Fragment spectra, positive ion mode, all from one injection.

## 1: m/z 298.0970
strong (>30%): 136.0613 [C5H6N5+]
medium (5-30%): 120.0810 [C8H10N+] 130.0865 [C6H12NO2+] 137.0657 145.0322 [C6H9O2S+] 248.1593 296.1551 298.0971 [C11H16N5O3S+ precursor]
weak (<5%): 229.1473
Identity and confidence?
[M+H]+ of C11H15N5O3S; probably 5'-methylthioadenosine, CSCC1OC(n2cnc3c(N)ncnc32)C(O)C1O or a near isomer. Class: 5'-deoxyribonucleosides. (p = 0.73). RT = 3.0 min.
Possible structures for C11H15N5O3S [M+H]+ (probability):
  5'-methylthioadenosine, CSCC1OC(n2cnc3c(N)ncnc32)C(O)C1O 0.37
  something else 0.63

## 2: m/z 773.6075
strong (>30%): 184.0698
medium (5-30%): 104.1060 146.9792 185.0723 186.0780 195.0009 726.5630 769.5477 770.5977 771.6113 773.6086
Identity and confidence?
Ion formula probably C43H86N2O7P+. RT = 15.5 min

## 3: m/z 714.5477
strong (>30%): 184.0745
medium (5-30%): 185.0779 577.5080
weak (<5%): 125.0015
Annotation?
Ion formula probably C38H78NNaO7P+. Class: Glycerophospholipids. Another ion of the same compound would help confirm this. (p = 0.80). RT = 11.6 min

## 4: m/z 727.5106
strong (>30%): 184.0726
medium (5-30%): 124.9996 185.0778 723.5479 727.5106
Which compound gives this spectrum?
Likely the lipid PC 32:4 (C40H72NO8P, [M+H]+). What was isolated is the M+1 isotope of that ion. (p = 0.77). RT = 11.3 min

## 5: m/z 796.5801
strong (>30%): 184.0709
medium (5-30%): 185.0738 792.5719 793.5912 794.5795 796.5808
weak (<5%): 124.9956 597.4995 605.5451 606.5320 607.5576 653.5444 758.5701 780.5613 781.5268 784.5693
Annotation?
The ion is C45H83NO8P+. RT = 10.9 min

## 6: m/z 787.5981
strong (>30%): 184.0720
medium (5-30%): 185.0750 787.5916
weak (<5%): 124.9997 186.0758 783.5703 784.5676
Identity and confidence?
Ion formula probably C44H85NO8P+. What was isolated is the M+1 isotope of that ion. (p = 0.68). RT = 15.6 min

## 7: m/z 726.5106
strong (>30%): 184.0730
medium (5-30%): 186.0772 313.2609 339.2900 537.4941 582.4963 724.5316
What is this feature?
Ion formula probably C38H74NNaO8P+. Another ion of the same compound would help confirm this. (p = 0.76). RT = 12.9 min

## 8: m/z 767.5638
strong (>30%): 184.0722
medium (5-30%): 185.0764 577.5142 578.5140 [C36H68NO4+] 625.5105 763.5857 764.5614 765.5607 767.5638
weak (<5%): 124.9975 167.9778 601.5231 626.5165
Identity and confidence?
Tentatively the lipid SM 38:5;O3 (C43H79N2O7P, [M+H]+). (p = 0.65). RT = 15.9 min

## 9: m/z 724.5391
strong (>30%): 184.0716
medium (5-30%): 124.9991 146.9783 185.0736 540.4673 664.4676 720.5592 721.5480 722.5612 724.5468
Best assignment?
Ion formula probably C39H77N2NaO6P+. What was isolated is the M+1 isotope of that ion. (p = 0.72). RT = 11.5 min

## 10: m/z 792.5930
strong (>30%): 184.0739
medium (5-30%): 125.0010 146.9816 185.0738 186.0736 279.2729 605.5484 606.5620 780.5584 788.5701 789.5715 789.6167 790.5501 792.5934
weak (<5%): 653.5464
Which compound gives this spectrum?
Likely the lipid PC O-38:6 (C46H82NO7P, [M+H]+). (p = 0.72). RT = 10.0 min

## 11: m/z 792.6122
strong (>30%): 184.0723
medium (5-30%): 124.9985 185.0763 313.2747 [C19H37O3+] 337.2697 338.2710 [C20H36NO3+] 339.2851 342.3034 [C20H40NO3+] 599.4957 600.4951 605.5532 [C39H73O4+] 606.5620 735.5752 788.6181 789.5997 790.6257
weak (<5%): 734.5659 [C40H81NO8P+ loss of C3H6O]
Which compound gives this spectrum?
Tentatively the lipid PS O-37:0 (C43H86NO9P, [M+H]+). (p = 0.57). RT = 12.4 min

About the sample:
Sample origin: Homo sapiens
Acquired on: maXis
Clinical group: cystic fibrosis
Extract: ethyl acetate:methanol:water 2:2:1
Material: lung tissue
Project: Cystic Fibrosis Human lung tissue
Keywords: cystic fibrosis, human tissue, lung
